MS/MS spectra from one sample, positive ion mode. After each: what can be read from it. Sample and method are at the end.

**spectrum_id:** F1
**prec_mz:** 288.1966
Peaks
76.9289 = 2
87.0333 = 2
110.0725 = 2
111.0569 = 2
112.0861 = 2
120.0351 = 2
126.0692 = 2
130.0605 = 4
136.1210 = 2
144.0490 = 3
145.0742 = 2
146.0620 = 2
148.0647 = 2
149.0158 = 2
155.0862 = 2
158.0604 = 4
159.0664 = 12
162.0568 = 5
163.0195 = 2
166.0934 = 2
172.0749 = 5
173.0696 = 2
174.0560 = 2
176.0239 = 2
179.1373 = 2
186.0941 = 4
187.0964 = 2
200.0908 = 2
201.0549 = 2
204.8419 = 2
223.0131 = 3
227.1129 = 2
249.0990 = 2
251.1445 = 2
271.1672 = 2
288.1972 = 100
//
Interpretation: Composition C18H26NO2+; not identified further. RT = 4.2 min

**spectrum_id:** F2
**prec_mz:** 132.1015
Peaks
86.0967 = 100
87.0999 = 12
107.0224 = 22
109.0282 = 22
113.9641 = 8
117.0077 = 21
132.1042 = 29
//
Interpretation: C6H14NO2+; most likely C6H13NO2 as [M+H]+. No structure assigned. RT = 4.3 min.
Peak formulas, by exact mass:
86.0967: C5H12N+ loss of CH2O2
Candidates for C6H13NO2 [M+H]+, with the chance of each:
Leucine, CC(C)CC(N)C(=O)O (0.32)
none of these (0.68)

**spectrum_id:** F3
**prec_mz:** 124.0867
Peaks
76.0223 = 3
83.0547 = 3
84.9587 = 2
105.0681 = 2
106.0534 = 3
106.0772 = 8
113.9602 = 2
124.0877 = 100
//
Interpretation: Composition C6H10N3+; not identified further. A better scan would help confirm this. RT = 4.3 min

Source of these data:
Organism or sample type: Escherichia coli
Mass spectrometer: maXis 4G
Preparation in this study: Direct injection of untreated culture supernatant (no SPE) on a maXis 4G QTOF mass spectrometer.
Extract: untreated, no SPE
Setting: American Gut bloom isolates
Material: culture supernatant
Method: direct injection, maXis 4G
Data set: AMG Bloom Attack untreated supernatant
Accession: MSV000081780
